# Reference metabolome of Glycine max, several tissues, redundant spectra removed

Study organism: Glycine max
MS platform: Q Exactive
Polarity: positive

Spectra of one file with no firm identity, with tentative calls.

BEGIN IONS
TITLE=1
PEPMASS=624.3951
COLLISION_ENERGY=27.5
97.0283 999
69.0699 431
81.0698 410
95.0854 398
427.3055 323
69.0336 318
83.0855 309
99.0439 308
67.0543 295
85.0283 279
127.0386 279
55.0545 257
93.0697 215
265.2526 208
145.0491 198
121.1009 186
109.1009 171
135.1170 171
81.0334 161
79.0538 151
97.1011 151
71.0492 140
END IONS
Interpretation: [M+NH4]+ of C30H54O12; a weak lead is CCCCCCCCC=CCCCCCCCC(=O)OCC1OC(OC2OC(CO)C(O)C(O)C2O)C(O)C(O)C1O or something close to it. (p = 0.51).
Peak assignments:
55.0545 = C4H7+
67.0543 = C5H7+
69.0336 = C4H5O+
69.0699 = C5H9+
71.0492 = C4H7O+
79.0538 = C6H7+
81.0334 = C5H5O+
81.0698 = C6H9+
83.0855 = C6H11+
85.0283 = C4H5O2+
93.0697 = C7H9+
95.0854 = C7H11+
97.0283 = C5H5O2+
97.1011 = C7H13+
99.0439 = C5H7O2+
109.1009 = C8H13+
121.1009 = C9H13+
127.0386 = C6H7O3+
135.1170 = C10H15+
145.0491 = C6H9O4+
265.2526 = C18H33O+
427.3055 = C24H43O6+

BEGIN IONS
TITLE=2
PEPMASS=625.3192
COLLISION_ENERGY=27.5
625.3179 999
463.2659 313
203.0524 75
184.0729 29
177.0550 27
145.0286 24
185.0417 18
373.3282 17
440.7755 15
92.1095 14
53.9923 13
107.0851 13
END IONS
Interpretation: [M+Na]+ of C30H50O12; a weak lead is CCC=CCC=CCC=CCCCCCCCC(=O)OCC1OC(OC2(CO)OC(CO)C(O)C2O)C(O)C(O)C1O or something close to it. Likely class: Fatty Acyls. (p = 0.51).
Peak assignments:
107.0851 = C8H11+
145.0286 = C9H5O2+
177.0550 = C10H9O3+
185.0417 = C6H10NaO5+
203.0524 = C6H12NaO6+
463.2659 = C24H40NaO7+
625.3179 = C30H50NaO12+ (precursor)
Structure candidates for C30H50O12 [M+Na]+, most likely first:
CCC=CCC=CCC=CCCCCCCCC(=O)OCC1OC(OC2(CO)OC(CO)C(O)C2O)C(O)C(O)C1O, p=0.16
CCC=CCC=CCC=CCCCCCCCC(=O)OCC1OC(CO)(OC2OC(CO)C(O)C(O)C2O)C(O)C1O, p=0.08
CCC=CCC=CCC=CCCCCCCCC(=O)OCC1(OC2OC(CO)C(O)C(O)C2O)OC(CO)C(O)C1O, p=0.06
CCCCCCCCC=CCCCCCCCC(=O)OCC(O)C1OC(=O)C(OC2OC(CO)C(O)C(O)C2O)=C1O, p=0.05
not listed, p=0.65

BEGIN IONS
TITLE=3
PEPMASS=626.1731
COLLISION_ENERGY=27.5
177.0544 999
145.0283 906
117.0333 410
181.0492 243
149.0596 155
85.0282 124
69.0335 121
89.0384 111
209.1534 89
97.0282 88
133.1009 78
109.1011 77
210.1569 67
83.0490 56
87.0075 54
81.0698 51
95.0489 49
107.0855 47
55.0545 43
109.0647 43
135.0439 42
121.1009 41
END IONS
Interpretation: Likely formula C27H28O16 ([M+NH4]+, ion C27H32NO16+). (p = 0.74).
Peak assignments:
55.0545 = C4H7+
69.0335 = C4H5O+
81.0698 = C6H9+
83.0490 = C5H7O+
85.0282 = C4H5O2+
87.0075 = C3H3O3+
89.0384 = C7H5+
95.0489 = C6H7O+
97.0282 = C5H5O2+
107.0855 = C8H11+
109.0647 = C7H9O+
109.1011 = C8H13+
117.0333 = C8H5O+
121.1009 = C9H13+
133.1009 = C10H13+
135.0439 = C8H7O2+
145.0283 = C9H5O2+
149.0596 = C9H9O2+
177.0544 = C10H9O3+
181.0492 = C9H9O4+
209.1534 = C13H21O2+

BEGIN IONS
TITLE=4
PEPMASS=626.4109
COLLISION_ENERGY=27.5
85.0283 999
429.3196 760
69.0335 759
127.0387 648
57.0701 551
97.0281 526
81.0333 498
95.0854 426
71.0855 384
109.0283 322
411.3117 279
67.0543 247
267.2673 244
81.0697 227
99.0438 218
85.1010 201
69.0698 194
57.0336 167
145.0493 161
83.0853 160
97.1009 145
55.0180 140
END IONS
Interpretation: [M+NH4]+ of C30H56O12; a weak lead is CCCCCCCCCCCCCCCCCC(=O)OCC1OC(OC2OC(CO)C(O)C(O)C2O)C(O)C(O)C1O or something close to it. (p = 0.52).
Peak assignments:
55.0180 = C3H3O+
57.0336 = C3H5O+
57.0701 = C4H9+
67.0543 = C5H7+
69.0335 = C4H5O+
69.0698 = C5H9+
71.0855 = C5H11+
81.0333 = C5H5O+
81.0697 = C6H9+
83.0853 = C6H11+
85.0283 = C4H5O2+
85.1010 = C6H13+
95.0854 = C7H11+
97.0281 = C5H5O2+
97.1009 = C7H13+
99.0438 = C5H7O2+
109.0283 = C6H5O2+
127.0387 = C6H7O3+
145.0493 = C6H9O4+
267.2673 = C18H35O+
429.3196 = C24H45O6+

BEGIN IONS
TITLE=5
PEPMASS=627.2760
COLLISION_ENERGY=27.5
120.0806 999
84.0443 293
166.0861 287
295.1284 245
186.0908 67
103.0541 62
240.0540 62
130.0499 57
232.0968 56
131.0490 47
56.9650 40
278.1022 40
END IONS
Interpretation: Ion formula probably C30H39N6O9+. (p = 0.66).
Peak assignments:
84.0443 = C4H6NO+
103.0541 = C8H7+
120.0806 = C8H10N+
130.0499 = C5H8NO3+
131.0490 = C9H7O+
166.0861 = C9H12NO2+
186.0908 = C12H12NO+
232.0968 = C13H14NO3+
295.1284 = C14H19N2O5+
Structure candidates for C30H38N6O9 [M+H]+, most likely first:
CC(NC(=O)C(Cc1ccccc1)NC(=O)C(CCC(=O)O)NC(=O)C(N)CC(N)=O)C(=O)NC(Cc1ccccc1)C(=O)O, p=0.06
NC(=O)CCC(NC(=O)C(Cc1ccccc1)NC(=O)C(N)Cc1ccccc1)C(=O)NCC(=O)NC(CCC(=O)O)C(=O)O (in silico), p=0.04
not listed, p=0.90

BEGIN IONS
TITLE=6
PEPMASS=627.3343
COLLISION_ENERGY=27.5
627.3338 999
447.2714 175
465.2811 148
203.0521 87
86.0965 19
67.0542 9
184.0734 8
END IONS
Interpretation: Precursor loses C6H10O5 to 465.2811, C6H12O6 to 447.2714. Fragments with one fitting formula: 86.0965 C5H12N+, 67.0542 C5H7+. No formula scored well. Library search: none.

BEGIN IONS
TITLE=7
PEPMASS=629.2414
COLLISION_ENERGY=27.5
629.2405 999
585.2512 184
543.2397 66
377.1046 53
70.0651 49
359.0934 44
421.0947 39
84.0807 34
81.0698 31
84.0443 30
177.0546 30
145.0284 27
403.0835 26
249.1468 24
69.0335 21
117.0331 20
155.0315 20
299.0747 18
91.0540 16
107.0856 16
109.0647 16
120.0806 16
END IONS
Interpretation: Precursor loses CO2 to 585.2512, C3H2O3 to 543.2397. Fragments with one fitting formula: 120.0806 C8H10N+, 109.0647 C7H9O+, 107.0856 C8H11+, 91.0540 C7H7+, 84.0807 C5H10N+, 84.0443 C4H6NO+, 81.0698 C6H9+, 70.0651 C4H8N+, 69.0335 C4H5O+. Possible markers: 84.0807 (lysine or pipecolate immonium), 84.0443 (glutamate or glutamine fragment), 70.0651 (proline immonium). No formula scored well. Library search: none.

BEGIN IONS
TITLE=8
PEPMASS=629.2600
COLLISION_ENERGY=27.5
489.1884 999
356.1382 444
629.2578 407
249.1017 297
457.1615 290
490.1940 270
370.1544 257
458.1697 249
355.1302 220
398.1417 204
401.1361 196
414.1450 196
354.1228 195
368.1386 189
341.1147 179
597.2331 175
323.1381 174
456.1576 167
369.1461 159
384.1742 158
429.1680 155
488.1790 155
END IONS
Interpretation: Precursor loses CH4O to 597.2331. Ranked ion formulas (unconfirmed): C34H37N4O8+ (95% of fragment height). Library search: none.

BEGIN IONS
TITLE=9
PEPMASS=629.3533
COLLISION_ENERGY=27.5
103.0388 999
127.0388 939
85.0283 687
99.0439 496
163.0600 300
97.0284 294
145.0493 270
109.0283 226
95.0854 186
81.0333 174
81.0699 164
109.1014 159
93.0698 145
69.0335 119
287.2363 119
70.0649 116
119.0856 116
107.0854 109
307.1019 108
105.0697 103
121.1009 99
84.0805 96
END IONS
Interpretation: Fragments with one fitting formula: 163.0600 C6H11O5+, 145.0493 C6H9O4+, 127.0388 C6H7O3+, 121.1009 C9H13+, 119.0856 C9H11+, 109.1014 C8H13+, 109.0283 C6H5O2+, 107.0854 C8H11+, 105.0697 C8H9+, 103.0388 C4H7O3+, 99.0439 C5H7O2+, 97.0284 C5H5O2+, 95.0854 C7H11+, 93.0698 C7H9+, 85.0283 C4H5O2+, 84.0805 C5H10N+, 81.0699 C6H9+, 81.0333 C5H5O+, 70.0649 C4H8N+, 69.0335 C4H5O+. Possible markers: 163.0600 (hexose oxonium). No formula scored well. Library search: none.

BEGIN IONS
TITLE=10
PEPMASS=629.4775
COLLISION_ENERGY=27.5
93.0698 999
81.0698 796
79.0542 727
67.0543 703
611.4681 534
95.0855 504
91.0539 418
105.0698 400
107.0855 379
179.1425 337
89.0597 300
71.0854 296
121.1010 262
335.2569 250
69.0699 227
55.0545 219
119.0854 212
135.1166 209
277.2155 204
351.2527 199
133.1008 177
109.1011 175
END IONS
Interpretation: Ion formula probably C39H65O6+.
Peak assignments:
55.0545 = C4H7+
67.0543 = C5H7+
69.0699 = C5H9+
71.0854 = C5H11+
79.0542 = C6H7+
81.0698 = C6H9+
91.0539 = C7H7+
93.0698 = C7H9+
95.0855 = C7H11+
105.0698 = C8H9+
107.0855 = C8H11+
109.1011 = C8H13+
119.0854 = C9H11+
121.1010 = C9H13+
133.1008 = C10H13+
135.1166 = C10H15+
179.1425 = C12H19O+
277.2155 = C18H29O2+
335.2569 = C21H35O3+
351.2527 = C21H35O4+
611.4681 = C39H63O5+ loss of H2O

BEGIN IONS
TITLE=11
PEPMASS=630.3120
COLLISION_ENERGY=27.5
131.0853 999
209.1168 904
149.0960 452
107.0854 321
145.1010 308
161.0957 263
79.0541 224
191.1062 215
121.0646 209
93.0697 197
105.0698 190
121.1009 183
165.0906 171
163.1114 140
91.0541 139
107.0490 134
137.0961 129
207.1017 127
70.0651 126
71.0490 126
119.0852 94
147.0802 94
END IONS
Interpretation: Ion formula probably C30H48NO13+. (p = 0.83).
Peak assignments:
70.0651 = C4H8N+
71.0490 = C4H7O+
79.0541 = C6H7+
91.0541 = C7H7+
93.0697 = C7H9+
105.0698 = C8H9+
107.0490 = C7H7O+
107.0854 = C8H11+
119.0852 = C9H11+
121.0646 = C8H9O+
121.1009 = C9H13+
131.0853 = C10H11+
137.0961 = C9H13O+
145.1010 = C11H13+
147.0802 = C10H11O+
149.0960 = C10H13O+
161.0957 = C11H13O+
163.1114 = C11H15O+
165.0906 = C10H13O2+
191.1062 = C12H15O2+
207.1017 = C12H15O3+
209.1168 = C12H17O3+

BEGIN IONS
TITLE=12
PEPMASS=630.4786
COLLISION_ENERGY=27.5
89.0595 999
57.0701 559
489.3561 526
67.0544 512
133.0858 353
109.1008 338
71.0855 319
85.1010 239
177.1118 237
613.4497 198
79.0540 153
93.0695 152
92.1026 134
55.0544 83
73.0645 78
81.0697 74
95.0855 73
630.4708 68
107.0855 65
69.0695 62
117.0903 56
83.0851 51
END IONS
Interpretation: [M+NH4]+ of C31H64O11; a weak lead is CCCCCCCCCCCOCCOCCOCCOCCOCCOCCOCCOCCOCCOCCO or something close to it. Likely class: Organooxygen compounds. (p = 0.53).
Peak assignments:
55.0544 = C4H7+
57.0701 = C4H9+
67.0544 = C5H7+
69.0695 = C5H9+
71.0855 = C5H11+
73.0645 = C4H9O+
79.0540 = C6H7+
81.0697 = C6H9+
83.0851 = C6H11+
85.1010 = C6H13+
89.0595 = C4H9O2+
93.0695 = C7H9+
95.0855 = C7H11+
107.0855 = C8H11+
109.1008 = C8H13+
117.0903 = C6H13O2+
133.0858 = C6H13O3+
177.1118 = C8H17O4+
613.4497 = C31H65O11+ loss of NH3
630.4708 = C31H68NO11+ (precursor)
Structure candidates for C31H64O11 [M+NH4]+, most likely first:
CCCCCCCCCCCOCCOCCOCCOCCOCCOCCOCCOCCOCCOCCO, p=0.53
not listed, p=0.47

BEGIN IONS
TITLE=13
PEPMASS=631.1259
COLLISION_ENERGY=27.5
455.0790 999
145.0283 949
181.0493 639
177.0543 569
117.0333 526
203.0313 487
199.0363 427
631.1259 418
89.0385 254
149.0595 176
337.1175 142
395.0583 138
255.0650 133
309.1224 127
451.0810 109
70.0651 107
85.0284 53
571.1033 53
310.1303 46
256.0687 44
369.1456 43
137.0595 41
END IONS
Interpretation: Fragments with one fitting formula: 89.0385 C7H5+, 85.0284 C4H5O2+, 70.0651 C4H8N+. No formula scored well. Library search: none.

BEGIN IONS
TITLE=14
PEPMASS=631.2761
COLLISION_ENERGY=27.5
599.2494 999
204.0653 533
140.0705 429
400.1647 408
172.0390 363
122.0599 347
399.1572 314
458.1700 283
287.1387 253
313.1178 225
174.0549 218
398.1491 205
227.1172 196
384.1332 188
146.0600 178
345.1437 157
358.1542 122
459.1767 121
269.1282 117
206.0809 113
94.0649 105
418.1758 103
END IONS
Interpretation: [M+H]+ of C34H38N4O8; a weak lead is C=CC1=C(C)C(=Cc2[nH]c(C3c4[nH]c(CC5NC(=O)C(C)=C5CCO)c(C)c4C(=O)C3C(=O)OC)c(CCC(=O)O)c2C)NC1=O or something close to it. Likely class: Tetrapyrroles and derivatives. (p = 0.51).
Peak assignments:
94.0649 = C6H8N+
122.0599 = C7H8NO+
140.0705 = C7H10NO2+
146.0600 = C9H8NO+
172.0390 = C10H6NO2+
174.0549 = C10H8NO2+
204.0653 = C11H10NO3+
206.0809 = C11H12NO3+
227.1172 = C14H15N2O+
269.1282 = C16H17N2O2+
287.1387 = C16H19N2O3+
313.1178 = C17H17N2O4+
345.1437 = C18H21N2O5+
358.1542 = C22H20N3O2+
384.1332 = C23H18N3O3+
398.1491 = C24H20N3O3+
400.1647 = C24H22N3O3+
418.1758 = C24H24N3O4+
458.1700 = C26H24N3O5+
459.1767 = C23H27N2O8+
599.2494 = C33H35N4O7+ loss of CH4O
Structure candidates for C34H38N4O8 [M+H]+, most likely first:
C=CC1=C(C)C(=Cc2[nH]c(C3c4[nH]c(CC5NC(=O)C(C)=C5CCO)c(C)c4C(=O)C3C(=O)OC)c(CCC(=O)O)c2C)NC1=O, p=0.38
C=CC1=C(C)C(c2[nH]c(C3c4[nH]c(Cc5[nH]c(C=O)c(C)c5CCO)c(C)c4C(=O)C3C(=O)OC)c(CCC(=O)O)c2C)NC1=O, p=0.06
not listed, p=0.56

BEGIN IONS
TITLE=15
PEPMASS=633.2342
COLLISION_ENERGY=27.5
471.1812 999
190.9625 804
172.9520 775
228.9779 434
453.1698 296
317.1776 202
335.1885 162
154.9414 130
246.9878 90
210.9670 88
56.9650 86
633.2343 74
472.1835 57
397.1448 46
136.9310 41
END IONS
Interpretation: Precursor loses C6H10O5 to 471.1812, C6H12O6 to 453.1698. No formula scored well. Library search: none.
